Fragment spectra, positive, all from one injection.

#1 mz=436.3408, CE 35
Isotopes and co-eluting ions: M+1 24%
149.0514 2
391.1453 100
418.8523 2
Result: Ion formula probably C26H46NO4+. This scan alone may not settle the call. Much of the strong signal is not assigned to this ion. RT = 6.5 min

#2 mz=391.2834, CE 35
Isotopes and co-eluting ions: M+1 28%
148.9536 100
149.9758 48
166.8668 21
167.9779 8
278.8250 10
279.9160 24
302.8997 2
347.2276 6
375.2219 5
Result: Ion formula probably C24H39O4+. May be an in-source fragment. Much of the strong signal is not assigned to this ion. RT = 6.6 min

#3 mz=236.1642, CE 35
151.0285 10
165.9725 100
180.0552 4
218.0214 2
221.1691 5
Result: Ion formula probably C14H22NO2+. Much of the strong signal is not assigned to this ion. RT = 7.3 min

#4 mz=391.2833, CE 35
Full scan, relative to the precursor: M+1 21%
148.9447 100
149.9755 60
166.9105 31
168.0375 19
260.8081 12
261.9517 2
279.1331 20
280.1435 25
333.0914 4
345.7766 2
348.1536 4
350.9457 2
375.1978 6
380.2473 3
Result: Ion formula probably C24H39O4+. May be an in-source fragment. Much of the strong signal is not assigned to this ion. RT = 7.4 min

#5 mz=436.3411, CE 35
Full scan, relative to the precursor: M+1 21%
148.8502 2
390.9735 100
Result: Ion formula probably C26H46NO4+. This scan alone may not settle the call. Much of the strong signal is not assigned to this ion. RT = 7.5 min

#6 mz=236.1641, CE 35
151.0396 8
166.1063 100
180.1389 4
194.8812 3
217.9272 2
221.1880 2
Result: Ion formula probably C14H22NO2+. Much of the strong signal is not assigned to this ion. RT = 7.7 min

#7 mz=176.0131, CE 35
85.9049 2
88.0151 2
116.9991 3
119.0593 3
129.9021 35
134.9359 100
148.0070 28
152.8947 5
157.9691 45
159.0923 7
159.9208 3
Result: Reads as inorganic or metal-containing ion. RT = 8.3 min

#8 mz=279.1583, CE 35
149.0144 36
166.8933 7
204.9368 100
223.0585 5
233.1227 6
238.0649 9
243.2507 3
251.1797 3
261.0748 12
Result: Ion formula probably C16H23O4+. This scan alone may not settle the call. Much of the strong signal is not assigned to this ion. RT = 8.4 min

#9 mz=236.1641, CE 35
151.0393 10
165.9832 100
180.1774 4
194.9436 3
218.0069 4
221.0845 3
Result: Ion formula probably C14H22NO2+. Much of the strong signal is not assigned to this ion. RT = 8.6 min

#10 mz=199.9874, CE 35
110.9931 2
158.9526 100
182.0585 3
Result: Reads as inorganic or metal-containing ion. This scan alone may not settle the call. RT = 8.7 min

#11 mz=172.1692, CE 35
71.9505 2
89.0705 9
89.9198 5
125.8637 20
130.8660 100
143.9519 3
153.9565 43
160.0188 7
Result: Ion formula probably C10H22NO+. Much of the strong signal is not assigned to this ion. The spectrum may be mixed. RT = 9.1 min

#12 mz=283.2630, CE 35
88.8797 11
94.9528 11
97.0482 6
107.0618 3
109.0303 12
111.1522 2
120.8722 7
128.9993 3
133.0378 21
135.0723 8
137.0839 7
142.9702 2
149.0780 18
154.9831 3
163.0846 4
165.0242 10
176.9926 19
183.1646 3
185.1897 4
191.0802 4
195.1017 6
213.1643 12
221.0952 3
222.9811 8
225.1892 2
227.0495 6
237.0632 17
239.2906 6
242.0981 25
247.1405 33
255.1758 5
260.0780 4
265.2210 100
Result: Ion formula probably C18H35O2+. Much of the strong signal is not assigned to this ion. RT = 9.1 min

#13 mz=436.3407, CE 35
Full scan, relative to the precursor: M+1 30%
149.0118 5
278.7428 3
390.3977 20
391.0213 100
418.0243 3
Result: Ion formula probably C26H46NO4+. This scan alone may not settle the call. Much of the strong signal is not assigned to this ion. RT = 9.2 min

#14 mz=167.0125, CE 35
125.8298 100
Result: Reads as inorganic or metal-containing ion. RT = 9.3 min

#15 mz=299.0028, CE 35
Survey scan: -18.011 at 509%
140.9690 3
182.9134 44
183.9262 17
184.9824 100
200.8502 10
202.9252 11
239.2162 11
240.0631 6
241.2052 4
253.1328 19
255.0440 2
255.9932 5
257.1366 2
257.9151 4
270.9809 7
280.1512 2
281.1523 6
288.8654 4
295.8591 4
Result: Reads as inorganic or metal-containing ion. RT = 9.5 min

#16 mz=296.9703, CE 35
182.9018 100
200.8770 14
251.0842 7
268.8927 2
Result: Reads as inorganic or metal-containing ion. RT = 9.5 min

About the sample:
Listed for the study as a whole: Petroselinum crispum, blank sample
Mass spectrometer: LTQ-FT (Thermo Fisher Scientific)
This injection: organism: Petroselinum crispum; cultivar: Paramount; tissue: shoot; treatment: greenhouse grown, 34S labeled
Title: LC-MS analysis of parsley
